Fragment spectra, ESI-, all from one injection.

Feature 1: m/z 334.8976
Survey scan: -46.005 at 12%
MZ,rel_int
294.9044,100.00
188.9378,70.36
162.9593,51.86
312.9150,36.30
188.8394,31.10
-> Reads as inorganic or metal-containing ion. tR 11.9 min.

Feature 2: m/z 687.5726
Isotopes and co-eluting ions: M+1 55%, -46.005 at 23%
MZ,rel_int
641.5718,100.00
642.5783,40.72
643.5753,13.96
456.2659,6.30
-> Reads as inorganic or metal-containing ion. tR 10.9 min.

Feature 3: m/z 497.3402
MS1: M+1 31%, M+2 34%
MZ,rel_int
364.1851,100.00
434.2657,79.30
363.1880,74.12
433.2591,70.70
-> Best ion formula, uncertain: C29H50ClO4-. Another ion of the same compound would help confirm this. Much of the strong signal is not assigned to this ion. tR 11.5 min.

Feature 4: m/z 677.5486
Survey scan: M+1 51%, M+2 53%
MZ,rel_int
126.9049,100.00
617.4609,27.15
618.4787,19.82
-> Reads as inorganic or metal-containing ion. This scan alone may not settle the call. tR 11.0 min.

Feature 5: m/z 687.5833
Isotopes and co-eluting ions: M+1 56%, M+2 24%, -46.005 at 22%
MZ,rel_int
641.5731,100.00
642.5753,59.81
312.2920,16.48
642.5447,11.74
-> Reads as inorganic or metal-containing ion. tR 11.0 min.

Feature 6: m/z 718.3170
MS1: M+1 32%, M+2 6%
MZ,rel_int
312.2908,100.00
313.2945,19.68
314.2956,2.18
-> Ranked ion formulas (unconfirmed): C39H48N3O8S- (88% of fragment height). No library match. tR 11.1 min.

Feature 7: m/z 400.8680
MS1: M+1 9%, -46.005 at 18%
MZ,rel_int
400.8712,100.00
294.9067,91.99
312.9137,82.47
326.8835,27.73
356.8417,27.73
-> Reads as inorganic or metal-containing ion. This scan alone may not settle the call. tR 11.9 min.

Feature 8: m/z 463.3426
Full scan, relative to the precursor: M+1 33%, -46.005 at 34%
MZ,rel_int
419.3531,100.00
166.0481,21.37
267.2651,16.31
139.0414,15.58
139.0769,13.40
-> Neutral losses: CO2 to 419.3531. Fragments: 419.3531 C27H47O3-, 139.0769 C8H11O2-. Best ion formula, uncertain: C28H47O5-. tR 11.2 min.

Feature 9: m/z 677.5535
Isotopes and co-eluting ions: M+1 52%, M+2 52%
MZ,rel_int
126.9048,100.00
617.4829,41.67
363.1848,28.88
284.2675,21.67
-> Reads as inorganic or metal-containing ion. This scan alone may not settle the call. tR 11.1 min.

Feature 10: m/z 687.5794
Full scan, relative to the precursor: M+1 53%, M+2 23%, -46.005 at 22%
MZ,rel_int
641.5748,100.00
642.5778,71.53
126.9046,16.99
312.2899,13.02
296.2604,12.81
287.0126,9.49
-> Neutral losses: CH2O2 to 641.5748. Best ion formula, uncertain: C40H79O8-. This scan alone may not settle the call. tR 11.0 min.

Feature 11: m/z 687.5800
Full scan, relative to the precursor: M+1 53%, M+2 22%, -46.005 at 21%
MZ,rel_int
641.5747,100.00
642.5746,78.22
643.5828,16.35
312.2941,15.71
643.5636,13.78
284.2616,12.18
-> Reads as inorganic or metal-containing ion. tR 11.0 min.

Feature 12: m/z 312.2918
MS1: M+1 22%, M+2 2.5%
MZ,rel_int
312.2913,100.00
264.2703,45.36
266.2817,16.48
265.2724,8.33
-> Best ion formula, uncertain: C19H38NO2-. tR 11.1 min.

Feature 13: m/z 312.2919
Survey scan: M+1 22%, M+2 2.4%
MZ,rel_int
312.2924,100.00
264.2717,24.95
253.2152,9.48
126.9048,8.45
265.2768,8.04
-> Best ion formula, uncertain: C19H38NO2-. This scan alone may not settle the call. tR 11.0 min.

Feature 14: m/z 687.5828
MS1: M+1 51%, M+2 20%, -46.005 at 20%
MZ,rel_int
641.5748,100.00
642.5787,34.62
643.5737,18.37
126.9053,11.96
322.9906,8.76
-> Reads as inorganic or metal-containing ion. This scan alone may not settle the call. tR 11.1 min.

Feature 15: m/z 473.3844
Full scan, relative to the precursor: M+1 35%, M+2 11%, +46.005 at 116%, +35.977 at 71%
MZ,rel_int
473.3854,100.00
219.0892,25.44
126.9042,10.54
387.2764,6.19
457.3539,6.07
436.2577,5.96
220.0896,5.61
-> Best ion formula, uncertain: C27H53O6-. Another ion of the same compound would help confirm this. tR 11.0 min.

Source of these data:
Sample origin: Asparagopsis taxiformis
Mass spectrometer: Bruker timsTOF
Sample: sampling year: 2022; time: Summer; material: gametophyte thalli; temp: 30; fractiontype: D'
Data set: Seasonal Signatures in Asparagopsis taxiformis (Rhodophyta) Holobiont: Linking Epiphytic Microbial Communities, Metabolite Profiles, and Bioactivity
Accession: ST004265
